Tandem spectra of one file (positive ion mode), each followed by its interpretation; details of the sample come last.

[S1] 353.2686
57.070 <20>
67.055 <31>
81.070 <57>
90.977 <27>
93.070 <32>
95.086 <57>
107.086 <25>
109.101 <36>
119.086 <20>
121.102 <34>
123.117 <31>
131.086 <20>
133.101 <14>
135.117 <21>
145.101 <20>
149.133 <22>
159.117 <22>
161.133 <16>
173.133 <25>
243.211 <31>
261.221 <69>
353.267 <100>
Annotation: Fragments with one fitting formula: 161.133 C12H17+, 149.133 C11H17+, 145.101 C11H13+, 135.117 C10H15+, 133.101 C10H13+, 131.086 C10H11+, 123.117 C9H15+, 121.102 C9H13+, 119.086 C9H11+, 109.101 C8H13+, 107.086 C8H11+, 95.086 C7H11+, 93.070 C7H9+, 81.070 C6H9+, 67.055 C5H7+, 57.070 C4H9+. Eluted at 348 s.

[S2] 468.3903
89.060 <100>
90.063 <4>
133.086 <59>
134.089 <4>
155.011 <2>
177.112 <13>
195.123 <3>
239.149 <3>
283.176 <45> C12H27O7+
284.179 <5>
Annotation: Ion C24H54NO7+, likely [M+NH4]+ of C24H50O7; structure open. Confidence 0.89. Eluted at 347 s.
Chance of each structure for C24H50O7 [M+NH4]+: Hexaethylene glycol monododecyl ether, CCCCCCCCCCCCOCCOCCOCCOCCOCCOCCO 15% | CCCCCCCCCCC(C)OCCOCCOCCOCCOCCOCCO (in silico) 5% | CCCCCCCC(CCCC)OCCOCCOCCOCCOCCOCCO 4% | not listed 76%

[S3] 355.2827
57.070 <7> C4H9+
60.045 <5>
67.055 <7> C5H7+
69.070 <7> C5H9+
74.060 <6>
81.070 <11> C6H9+
83.086 <5> C6H11+
90.977 <7>
92.071 <10>
93.070 <6> C7H9+
95.086 <12> C7H11+
107.086 <6> C8H11+
119.086 <4> C9H11+
121.101 <7> C9H13+
123.117 <5> C9H15+
125.096 <5> C8H13O+
139.112 <8> C9H15O+
177.091 <4>
217.144 <7>
262.225 <6>
338.306 <5>
355.283 <100> precursor
Annotation: Tentatively 2-[2-(2-tridecoxyethoxy)ethoxy]ethanol, CCCCCCCCCCCCCOCCOCCOCCO or a related isomer (C19H40O4, [M+Na]+). Likely class: Organooxygen compounds. Another ion of the same compound would help confirm this. Confidence 0.58. Eluted at 347 s.

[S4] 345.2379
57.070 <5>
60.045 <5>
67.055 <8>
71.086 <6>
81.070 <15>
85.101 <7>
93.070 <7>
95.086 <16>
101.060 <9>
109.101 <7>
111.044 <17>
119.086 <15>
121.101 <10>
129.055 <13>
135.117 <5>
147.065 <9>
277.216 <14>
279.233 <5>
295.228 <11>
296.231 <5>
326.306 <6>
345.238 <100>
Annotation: Fragments with one fitting formula: 147.065 C6H11O4+, 135.117 C10H15+, 129.055 C6H9O3+, 121.101 C9H13+, 119.086 C9H11+, 111.044 C6H7O2+, 109.101 C8H13+, 101.060 C5H9O2+, 95.086 C7H11+, 93.070 C7H9+, 85.101 C6H13+, 81.070 C6H9+, 71.086 C5H11+, 67.055 C5H7+, 60.045 C2H6NO+, 57.070 C4H9+. Eluted at 347 s.

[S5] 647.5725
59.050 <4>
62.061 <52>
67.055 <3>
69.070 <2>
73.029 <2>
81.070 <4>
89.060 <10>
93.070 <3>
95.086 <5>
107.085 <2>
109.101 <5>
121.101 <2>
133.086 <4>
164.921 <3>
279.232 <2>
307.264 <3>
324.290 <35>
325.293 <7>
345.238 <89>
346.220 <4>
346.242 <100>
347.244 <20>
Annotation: Tentative composition C40H75N2O4+. Eluted at 346 s.

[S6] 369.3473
57.070 <13> C4H9+
62.061 <100> C2H8NO+
67.055 <18> C5H7+
69.070 <16> C5H9+
71.086 <19> C5H11+
81.070 <34> C6H9+
83.086 <15> C6H11+
85.101 <11> C6H13+
89.060 <13>
93.070 <12> C7H9+
95.086 <31> C7H11+
107.086 <16> C8H11+
109.101 <25> C8H13+
121.065 <23> C8H9O+
121.101 <20> C9H13+
123.117 <20> C9H15+
135.117 <16> C10H15+
165.091 <13> C10H13O2+
227.128 <29>
261.222 <16>
324.290 <36> C20H38NO2+ (loss of C2H7N)
325.294 <11>
Annotation: Tentative composition C22H45N2O2+. Confidence 0.58. Eluted at 345 s.

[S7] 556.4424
87.044 <4> C4H7O2+
89.060 <100> C4H9O2+
90.063 <4>
133.086 <58> C6H13O3+
134.089 <4>
177.112 <13> C8H17O4+
371.228 <12> C16H35O9+
372.231 <3>
Annotation: Likely Octaethylene glycol monododecyl ether, CCCCCCCCCCCCOCCOCCOCCOCCOCCOCCOCCOCCO or a close isomer (C28H58O9, [M+NH4]+). Confidence 0.74. Eluted at 344 s.
Chance of each structure for C28H58O9 [M+NH4]+: Octaethylene glycol monododecyl ether, CCCCCCCCCCCCOCCOCCOCCOCCOCCOCCOCCOCCO 74% | not listed 26%

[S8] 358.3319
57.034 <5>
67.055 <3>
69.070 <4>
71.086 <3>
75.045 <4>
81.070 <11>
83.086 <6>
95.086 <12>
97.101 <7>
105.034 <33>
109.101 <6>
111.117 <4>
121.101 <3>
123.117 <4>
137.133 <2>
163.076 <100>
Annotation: Tentative composition C21H44NO3+. Eluted at 347 s.

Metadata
Organism: Mus musculus
MS platform: Q Exactive
Run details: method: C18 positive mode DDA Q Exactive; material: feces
Project: Maternal Infant Mouse Antibiotics
Tags: antibiotics, milk
Accession: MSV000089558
